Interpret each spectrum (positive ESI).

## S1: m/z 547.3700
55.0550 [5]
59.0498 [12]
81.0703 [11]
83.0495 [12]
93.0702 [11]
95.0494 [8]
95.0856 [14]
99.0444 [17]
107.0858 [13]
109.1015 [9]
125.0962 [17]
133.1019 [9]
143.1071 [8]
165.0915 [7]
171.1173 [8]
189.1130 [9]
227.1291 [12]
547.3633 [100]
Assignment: By mass alone: 171.1173 C13H15+, 143.1071 C8H15O2+, 133.1019 C10H13+, 109.1015 C8H13+, 107.0858 C8H11+, 95.0856 C7H11+, 93.0702 C7H9+, 81.0703 C6H9+, 59.0498 C3H7O+, 55.0550 C4H7+. It comes off at 205 s.

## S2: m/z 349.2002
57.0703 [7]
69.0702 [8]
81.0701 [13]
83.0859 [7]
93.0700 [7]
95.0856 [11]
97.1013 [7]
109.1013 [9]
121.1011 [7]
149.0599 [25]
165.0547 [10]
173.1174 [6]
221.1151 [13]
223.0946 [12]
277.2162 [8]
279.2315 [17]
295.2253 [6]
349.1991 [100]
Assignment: Tentative composition C20H29O5+. A better scan would help confirm this. It comes off at 206 s.
Assigned peaks: 57.0703 = C4H9+; 69.0702 = C5H9+; 81.0701 = C6H9+; 83.0859 = C6H11+; 93.0700 = C7H9+; 95.0856 = C7H11+; 97.1013 = C7H13+; 109.1013 = C8H13+; 121.1011 = C9H13+; 149.0599 = C9H9O2+; 165.0547 = C9H9O3+ (C11H20O2 lost); 173.1174 = C9H17O3+ (C11H12O2 lost); 277.2162 = C18H29O2+ (C2O3 lost); 349.1991 = C20H29O5+ precursor

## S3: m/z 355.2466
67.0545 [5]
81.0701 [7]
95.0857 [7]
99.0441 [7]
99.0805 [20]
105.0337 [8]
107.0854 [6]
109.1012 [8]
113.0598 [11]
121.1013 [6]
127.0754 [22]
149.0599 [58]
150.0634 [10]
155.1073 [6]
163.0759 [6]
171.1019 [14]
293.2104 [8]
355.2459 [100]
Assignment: Tentative composition C20H35O5+. A better scan would help confirm this. It comes off at 206 s.
Assigned peaks: 67.0545 = C5H7+; 81.0701 = C6H9+; 95.0857 = C7H11+; 99.0441 = C5H7O2+; 99.0805 = C6H11O+; 105.0337 = C7H5O+; 107.0854 = C8H11+; 109.1012 = C8H13+; 113.0598 = C6H9O2+; 121.1013 = C9H13+; 127.0754 = C7H11O2+; 149.0599 = C9H9O2+; 155.1073 = C9H15O2+; 163.0759 = C10H11O2+ (C10H24O3 lost); 171.1019 = C9H15O3+ (C11H20O2 lost); 293.2104 = C18H29O3+ (C2H6O2 lost); 355.2459 = C20H35O5+ precursor

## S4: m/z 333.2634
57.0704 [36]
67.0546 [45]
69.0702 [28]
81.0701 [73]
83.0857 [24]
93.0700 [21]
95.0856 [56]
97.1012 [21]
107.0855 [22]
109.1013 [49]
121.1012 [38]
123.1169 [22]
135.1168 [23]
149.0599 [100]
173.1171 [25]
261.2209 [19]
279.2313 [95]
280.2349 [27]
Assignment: The ion is C18H37O5+. Likely class: Fatty Acyls. It comes off at 206 s.
Assigned peaks: 57.0704 = C4H9+; 67.0546 = C5H7+; 69.0702 = C5H9+; 81.0701 = C6H9+; 83.0857 = C6H11+; 93.0700 = C7H9+; 95.0856 = C7H11+; 97.1012 = C7H13+; 107.0855 = C8H11+; 109.1013 = C8H13+; 121.1012 = C9H13+; 123.1169 = C9H15+; 135.1168 = C10H15+ (C8H22O5 lost); 173.1171 = C9H17O3+ (C9H20O2 lost); 261.2209 = C18H29O+ (H8O4 lost); 279.2313 = C18H31O2+ (3 H2O lost)

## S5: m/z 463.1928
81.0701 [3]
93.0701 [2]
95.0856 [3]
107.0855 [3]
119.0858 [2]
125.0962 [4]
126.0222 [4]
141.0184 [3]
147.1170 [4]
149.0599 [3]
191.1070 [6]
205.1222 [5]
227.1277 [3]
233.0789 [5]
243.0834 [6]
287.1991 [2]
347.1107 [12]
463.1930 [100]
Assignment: Tentative composition C22H32NaO9+. A better scan would help confirm this. It comes off at 206 s.
Assigned peaks: 81.0701 = C6H9+; 93.0701 = C7H9+; 95.0856 = C7H11+; 107.0855 = C8H11+; 119.0858 = C9H11+; 125.0962 = C8H13O+; 141.0184 = C6H5O4+; 147.1170 = C11H15+; 149.0599 = C9H9O2+; 191.1070 = C12H15O2+; 205.1222 = C13H17O2+; 227.1277 = C12H19O4+; 233.0789 = C11H14NaO4+; 243.0834 = C9H16NaO6+; 347.1107 = C16H20NaO7+ (C6H12O2 lost); 463.1930 = C22H32NaO9+ precursor

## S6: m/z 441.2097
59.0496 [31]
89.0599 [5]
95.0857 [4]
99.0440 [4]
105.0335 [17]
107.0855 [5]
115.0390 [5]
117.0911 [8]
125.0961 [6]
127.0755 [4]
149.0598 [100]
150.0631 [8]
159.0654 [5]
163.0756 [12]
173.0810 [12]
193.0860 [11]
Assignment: Tentative composition C22H33O9+. It comes off at 205 s.
Assigned peaks: 59.0496 = C3H7O+; 89.0599 = C4H9O2+; 95.0857 = C7H11+; 99.0440 = C5H7O2+; 105.0335 = C7H5O+; 107.0855 = C8H11+; 115.0390 = C5H7O3+; 117.0911 = C6H13O2+; 125.0961 = C8H13O+; 127.0755 = C7H11O2+; 149.0598 = C9H9O2+; 159.0654 = C7H11O4+; 163.0756 = C10H11O2+; 173.0810 = C8H13O4+; 193.0860 = C11H13O3+

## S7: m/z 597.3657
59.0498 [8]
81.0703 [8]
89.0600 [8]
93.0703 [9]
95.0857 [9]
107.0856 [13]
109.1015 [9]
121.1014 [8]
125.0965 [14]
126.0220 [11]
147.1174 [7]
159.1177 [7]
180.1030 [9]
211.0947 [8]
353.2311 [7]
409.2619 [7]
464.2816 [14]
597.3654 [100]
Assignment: By mass alone: 159.1177 C12H15+, 147.1174 C11H15+, 121.1014 C9H13+, 109.1015 C8H13+, 107.0856 C8H11+, 95.0857 C7H11+, 93.0703 C7H9+, 89.0600 C4H9O2+, 81.0703 C6H9+, 59.0498 C3H7O+. It comes off at 205 s.

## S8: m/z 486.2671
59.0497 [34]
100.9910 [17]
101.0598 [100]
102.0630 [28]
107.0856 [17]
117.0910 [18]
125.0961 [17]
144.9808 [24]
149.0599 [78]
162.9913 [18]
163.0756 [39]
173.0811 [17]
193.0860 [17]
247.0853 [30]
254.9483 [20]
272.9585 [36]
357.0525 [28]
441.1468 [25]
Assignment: By mass alone: 107.0856 C8H11+, 59.0497 C3H7O+. It comes off at 206 s.

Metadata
Source: Homo sapiens
Mass spectrometer: Q Exactive
Study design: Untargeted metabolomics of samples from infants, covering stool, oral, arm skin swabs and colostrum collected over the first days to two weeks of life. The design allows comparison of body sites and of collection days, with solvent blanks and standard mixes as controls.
This injection: method: C18 reverse phase, positive ESI, Q Exactive; time: day 7; extract: ethanol-water (9:1); material: feces
Keywords: SEED, untargeted metabolomics, fecal
